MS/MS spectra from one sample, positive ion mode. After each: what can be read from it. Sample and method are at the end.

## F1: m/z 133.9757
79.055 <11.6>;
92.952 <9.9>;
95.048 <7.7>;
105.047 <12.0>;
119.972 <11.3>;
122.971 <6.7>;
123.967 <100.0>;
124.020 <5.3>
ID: Likely inorganic or metal-containing ion. Estimated probability 0.80. Observed at 5.7 min.

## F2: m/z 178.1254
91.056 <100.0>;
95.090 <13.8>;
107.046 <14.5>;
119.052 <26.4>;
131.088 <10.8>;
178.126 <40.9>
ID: Neutral losses: C3H9N to 119.052. Tentative formulas, best first: C8H20NOS+ 0.39. Observed at 5.8 min.

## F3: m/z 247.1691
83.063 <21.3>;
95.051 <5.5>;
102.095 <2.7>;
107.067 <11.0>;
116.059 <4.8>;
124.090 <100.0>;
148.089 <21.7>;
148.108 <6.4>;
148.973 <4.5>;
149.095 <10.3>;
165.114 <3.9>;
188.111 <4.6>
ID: Ion formula C12H19N6+; adduct and structure open. A better scan would help confirm this. Some main peaks are unassigned, so the spectrum may be mixed. Observed at 5.8 min.

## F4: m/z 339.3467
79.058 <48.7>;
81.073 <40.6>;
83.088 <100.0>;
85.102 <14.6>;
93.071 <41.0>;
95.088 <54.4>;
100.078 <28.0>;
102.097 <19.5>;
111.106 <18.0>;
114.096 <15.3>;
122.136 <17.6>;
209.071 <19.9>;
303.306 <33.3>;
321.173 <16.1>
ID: Not annotated. Observed at 5.8 min.

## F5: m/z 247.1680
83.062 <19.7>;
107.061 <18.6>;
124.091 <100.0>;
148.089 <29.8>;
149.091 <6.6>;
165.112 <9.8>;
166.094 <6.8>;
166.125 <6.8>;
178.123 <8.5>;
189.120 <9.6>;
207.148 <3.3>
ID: Ion formula C12H19N6+; adduct and structure open. A better scan would help confirm this. Some main peaks are unassigned, so the spectrum may be mixed. Observed at 5.8 min.

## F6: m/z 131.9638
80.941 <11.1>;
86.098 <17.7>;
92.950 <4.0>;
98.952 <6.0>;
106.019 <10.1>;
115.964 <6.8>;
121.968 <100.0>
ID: Likely inorganic or metal-containing ion. A better scan would help confirm this. Estimated probability 0.78. Observed at 5.8 min.

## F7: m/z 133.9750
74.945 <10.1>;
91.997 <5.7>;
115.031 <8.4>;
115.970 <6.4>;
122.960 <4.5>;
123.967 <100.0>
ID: Likely inorganic or metal-containing ion. A better scan would help confirm this. Estimated probability 0.78. Observed at 5.8 min.

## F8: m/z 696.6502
81.072 <5.4>;
82.074 <3.0>;
83.086 <2.5>;
85.104 <5.2>;
95.088 <3.6>;
104.110 <3.0>;
184.078 <5.3>;
309.275 <5.7>;
310.292 <2.4>;
311.297 <100.0> (C20H39O2+);
312.297 <29.9>;
313.303 <3.4>;
439.343 <3.8>;
696.649 <15.1> (precursor)
ID: Ion formula probably C43H86NO5+. Estimated probability 0.61. Observed at 5.8 min.
Chance of each structure for C43H86NO5 [M]+: 2-hydroxyethyl-methyl-bis(2-octadecanoyloxyethyl)azanium, CCCCCCCCCCCCCCCCCC(=O)OCC[N+](C)(CCO)CCOC(=O)CCCCCCCCCCCCCCCCC 48% | not listed 52%

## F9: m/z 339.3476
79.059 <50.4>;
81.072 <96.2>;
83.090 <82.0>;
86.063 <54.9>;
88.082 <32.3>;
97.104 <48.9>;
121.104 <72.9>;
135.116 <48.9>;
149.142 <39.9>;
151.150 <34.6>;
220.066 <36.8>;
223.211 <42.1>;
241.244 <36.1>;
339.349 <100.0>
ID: Not annotated. Observed at 5.9 min.

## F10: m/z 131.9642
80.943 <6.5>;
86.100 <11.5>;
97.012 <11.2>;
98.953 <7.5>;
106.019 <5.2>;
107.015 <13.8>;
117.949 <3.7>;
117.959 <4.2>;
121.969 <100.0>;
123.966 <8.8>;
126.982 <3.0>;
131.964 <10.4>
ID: Likely inorganic or metal-containing ion. Estimated probability 0.80. Observed at 5.9 min.

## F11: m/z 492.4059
81.072 <12.6>;
95.087 <12.9> (C7H11+);
96.089 <10.5>;
103.042 <12.9>;
111.116 <9.2> (C8H15+);
121.031 <27.0>;
141.067 <8.8>;
149.025 <100.0> (C8H5O3+);
167.033 <20.7> (C8H7O4+);
199.174 <9.7>;
218.065 <8.8>;
227.201 <9.5> (C14H27O2+);
447.352 <15.6> (C28H47O4+ (C2H7N lost));
490.442 <15.8>
ID: Ion formula probably C30H54NO4+. Class: Benzene and substituted derivatives. Estimated probability 0.69. Observed at 5.9 min.
Chance of each structure for C30H50O4 [M+NH4]+: Diundecyl phthalate, CCCCCCCCCCCOC(=O)c1ccccc1C(=O)OCCCCCCCCCCC 21% | not listed 79%

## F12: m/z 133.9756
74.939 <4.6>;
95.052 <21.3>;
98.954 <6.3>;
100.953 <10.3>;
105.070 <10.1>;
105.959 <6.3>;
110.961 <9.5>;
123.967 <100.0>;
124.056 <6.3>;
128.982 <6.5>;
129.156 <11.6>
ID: Likely inorganic or metal-containing ion. A better scan would help confirm this. Estimated probability 0.78. Observed at 5.9 min.

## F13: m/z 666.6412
81.072 <8.4> (C6H9+);
83.089 <4.1>;
85.104 <6.9>;
87.048 <3.1>;
95.089 <6.8>;
171.015 <3.4>;
184.078 <6.0>;
283.264 <9.6> (C18H35O2+);
309.278 <8.9> (C20H37O2+);
310.282 <3.9>;
311.297 <100.0> (C20H39O2+);
312.301 <34.6>;
313.302 <3.2>;
666.641 <16.8> (precursor)
ID: Ion formula probably C42H84NO4+. Estimated probability 0.64. Observed at 5.9 min.
Chance of each structure for C42H84NO4 [M]+: dimethylbis[2-(octadecanoyloxy)ethyl]azanium, CCCCCCCCCCCCCCCCCC(=O)OCC[N+](C)(C)CCOC(=O)CCCCCCCCCCCCCCCCC 30% | not listed 70%

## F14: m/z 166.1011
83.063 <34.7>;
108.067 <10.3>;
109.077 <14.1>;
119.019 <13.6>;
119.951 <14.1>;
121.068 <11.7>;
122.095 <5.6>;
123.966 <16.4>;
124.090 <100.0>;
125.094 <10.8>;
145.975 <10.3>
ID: Neutral losses: C2H2O to 124.090. Observed at 5.9 min.

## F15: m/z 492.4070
79.059 <14.0>;
81.072 <13.3>;
95.089 <23.4>;
97.083 <11.9>;
111.120 <8.7>;
135.082 <11.2> (C9H11O+);
149.025 <100.0> (C8H5O3+);
150.028 <9.4>;
160.115 <11.5>;
200.153 <9.4>;
202.988 <10.3>;
225.199 <12.4>;
266.280 <9.2>;
360.211 <8.9>
ID: Ion formula probably C30H54NO4+. Estimated probability 0.54. Observed at 5.9 min.

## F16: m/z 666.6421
79.057 <3.2>;
81.073 <5.5>;
83.087 <8.1> (C6H11+);
85.104 <6.8>;
86.098 <3.1>;
95.088 <5.7>;
107.088 <4.1>;
184.078 <3.5>;
283.264 <7.5> (C18H35O2+);
309.280 <7.5> (C20H37O2+);
311.296 <100.0> (C20H39O2+);
312.300 <20.1>;
664.625 <4.3>;
666.644 <14.0> (precursor)
ID: Ion formula probably C42H84NO4+. Estimated probability 0.64. Observed at 5.9 min.
Chance of each structure for C42H84NO4 [M]+: dimethylbis[2-(octadecanoyloxy)ethyl]azanium, CCCCCCCCCCCCCCCCCC(=O)OCC[N+](C)(C)CCOC(=O)CCCCCCCCCCCCCCCCC 30% | not listed 70%

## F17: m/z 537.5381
95.086 <2.1>;
102.094 <1.6>;
107.090 <1.8>;
205.119 <1.8>;
254.251 <1.9>;
264.278 <2.3>;
281.298 <11.2> (C18H37N2+);
282.282 <100.0> (C18H36NO+);
283.284 <14.1>;
284.291 <2.4>;
299.309 <9.0> (C18H39N2O+);
310.312 <1.8>;
535.411 <2.1>;
537.537 <2.4> (precursor)
ID: [M+H]+ of C34H68N2O2; a weak lead is N-[2-(hexadecanoylamino)ethyl]hexadecanamide, CCCCCCCCCCCCCCCC(=O)NCCNC(=O)CCCCCCCCCCCCCCC or something close to it. Class: Fatty Acyls. Estimated probability 0.52. Observed at 6.0 min.
Chance of each structure for C34H68N2O2 [M+H]+: N-[2-(hexadecanoylamino)ethyl]hexadecanamide, CCCCCCCCCCCCCCCC(=O)NCCNC(=O)CCCCCCCCCCCCCCC 40% | not listed 60%

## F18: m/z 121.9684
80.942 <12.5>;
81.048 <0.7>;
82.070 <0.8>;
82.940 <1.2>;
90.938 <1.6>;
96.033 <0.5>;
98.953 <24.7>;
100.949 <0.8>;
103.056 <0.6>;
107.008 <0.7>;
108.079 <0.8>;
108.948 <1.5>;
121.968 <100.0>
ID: Likely inorganic or metal-containing ion. Estimated probability 0.80. Observed at 6.1 min.

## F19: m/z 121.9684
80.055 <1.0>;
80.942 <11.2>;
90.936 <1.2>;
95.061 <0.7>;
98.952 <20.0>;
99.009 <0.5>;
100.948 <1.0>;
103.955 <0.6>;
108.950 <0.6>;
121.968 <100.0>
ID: Likely inorganic or metal-containing ion. Estimated probability 0.80. Observed at 6.1 min.

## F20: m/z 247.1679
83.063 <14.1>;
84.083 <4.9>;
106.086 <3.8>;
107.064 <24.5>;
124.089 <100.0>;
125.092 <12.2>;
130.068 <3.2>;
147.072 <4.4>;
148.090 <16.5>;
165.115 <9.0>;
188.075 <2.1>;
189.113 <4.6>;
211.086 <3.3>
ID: Ion formula probably C12H19N6+. A better scan would help confirm this. Some main peaks are unassigned, so the spectrum may be mixed. Observed at 6.2 min.

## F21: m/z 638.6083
81.071 <6.4> (C6H9+);
83.087 <8.2> (C6H11+);
85.104 <7.3>;
93.071 <6.3> (C7H9+);
95.088 <15.4>;
109.103 <8.7> (C8H13+);
125.001 <7.0>;
255.231 <7.2> (C16H31O2+);
283.263 <100.0> (C18H35O2+);
284.269 <14.6>;
309.281 <9.2> (C20H37O2+);
311.295 <50.4> (C20H39O2+);
312.298 <9.5>;
638.608 <13.2> (precursor)
ID: Ion formula probably C40H80NO4+. Estimated probability 0.57. Observed at 6.2 min.

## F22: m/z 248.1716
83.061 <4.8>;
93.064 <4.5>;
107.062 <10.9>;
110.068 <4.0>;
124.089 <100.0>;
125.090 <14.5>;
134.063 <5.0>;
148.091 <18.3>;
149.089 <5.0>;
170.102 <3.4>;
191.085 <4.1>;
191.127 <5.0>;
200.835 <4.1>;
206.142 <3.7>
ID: Ion formula probably C12H19N6+. The selected precursor is its M+1 isotope peak. Estimated probability 0.73. Observed at 6.3 min.

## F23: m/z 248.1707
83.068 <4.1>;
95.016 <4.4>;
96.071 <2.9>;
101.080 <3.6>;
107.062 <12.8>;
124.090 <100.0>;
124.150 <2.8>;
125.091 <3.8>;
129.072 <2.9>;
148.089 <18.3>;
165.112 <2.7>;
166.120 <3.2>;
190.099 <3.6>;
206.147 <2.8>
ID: Ion formula probably C12H19N6+. The selected precursor is its M+1 isotope peak. Observed at 6.3 min.

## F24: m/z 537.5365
95.088 <1.7>;
254.248 <1.4>;
281.297 <11.0> (C18H37N2+);
282.281 <100.0> (C18H36NO+);
283.285 <16.0>;
284.284 <1.3>;
299.307 <6.3> (C18H39N2O+);
300.314 <1.1>;
537.538 <4.2> (precursor)
ID: [M+H]+ of C34H68N2O2; a weak lead is N-[2-(hexadecanoylamino)ethyl]hexadecanamide, CCCCCCCCCCCCCCCC(=O)NCCNC(=O)CCCCCCCCCCCCCCC or something close to it. Class: Fatty Acyls. Estimated probability 0.68. Observed at 6.4 min.
Chance of each structure for C34H68N2O2 [M+H]+: N-[2-(hexadecanoylamino)ethyl]hexadecanamide, CCCCCCCCCCCCCCCC(=O)NCCNC(=O)CCCCCCCCCCCCCCC 68% | not listed 32%

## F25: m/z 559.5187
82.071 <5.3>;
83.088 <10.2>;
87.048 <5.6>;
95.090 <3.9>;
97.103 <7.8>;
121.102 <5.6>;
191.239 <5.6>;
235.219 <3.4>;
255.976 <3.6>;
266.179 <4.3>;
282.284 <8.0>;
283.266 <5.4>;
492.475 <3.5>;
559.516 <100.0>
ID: Ion formula C34H68N2NaO2+; adduct and structure open. This ion alone may not settle the call. Observed at 6.4 min.

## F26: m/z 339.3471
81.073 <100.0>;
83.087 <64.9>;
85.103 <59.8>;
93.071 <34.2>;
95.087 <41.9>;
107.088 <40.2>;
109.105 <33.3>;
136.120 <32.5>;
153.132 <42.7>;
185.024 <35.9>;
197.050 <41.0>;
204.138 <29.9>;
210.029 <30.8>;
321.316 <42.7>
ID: Unassigned. Observed at 6.4 min.

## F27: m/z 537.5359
83.087 <1.5>;
85.104 <1.7>;
95.089 <1.3>;
254.249 <2.0>;
281.296 <13.7> (C18H37N2+);
282.281 <100.0> (C18H36NO+);
283.284 <22.0>;
284.288 <1.6>;
299.308 <8.1> (C18H39N2O+);
310.312 <2.0>;
537.536 <3.6> (precursor)
ID: [M+H]+ of C34H68N2O2; a weak lead is N-[2-(hexadecanoylamino)ethyl]hexadecanamide, CCCCCCCCCCCCCCCC(=O)NCCNC(=O)CCCCCCCCCCCCCCC or something close to it. Class: Fatty Acyls. Estimated probability 0.68. Observed at 6.4 min.
Chance of each structure for C34H68N2O2 [M+H]+: N-[2-(hexadecanoylamino)ethyl]hexadecanamide, CCCCCCCCCCCCCCCC(=O)NCCNC(=O)CCCCCCCCCCCCCCC 68% | not listed 32%

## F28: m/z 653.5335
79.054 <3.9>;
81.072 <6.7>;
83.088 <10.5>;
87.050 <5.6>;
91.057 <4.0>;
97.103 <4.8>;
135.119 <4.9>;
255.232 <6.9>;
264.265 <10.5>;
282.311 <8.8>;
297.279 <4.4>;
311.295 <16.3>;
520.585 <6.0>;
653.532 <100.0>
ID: Unassigned. Observed at 6.4 min.

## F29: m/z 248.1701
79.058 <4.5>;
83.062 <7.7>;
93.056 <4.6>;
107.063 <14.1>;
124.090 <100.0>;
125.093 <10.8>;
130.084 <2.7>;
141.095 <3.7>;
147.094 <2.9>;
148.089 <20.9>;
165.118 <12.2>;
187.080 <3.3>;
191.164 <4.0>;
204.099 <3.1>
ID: Ion formula probably C12H19N6+. The selected precursor is its M+1 isotope peak. Observed at 6.4 min.

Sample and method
Listed for the study as a whole: Mus musculus, Leishmania major
Instrument: maXis
Study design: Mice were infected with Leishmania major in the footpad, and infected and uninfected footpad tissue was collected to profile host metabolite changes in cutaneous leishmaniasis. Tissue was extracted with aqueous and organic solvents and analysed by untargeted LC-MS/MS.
Data set: Molecular changes associated with cutaneous leishmaniasis
Tags: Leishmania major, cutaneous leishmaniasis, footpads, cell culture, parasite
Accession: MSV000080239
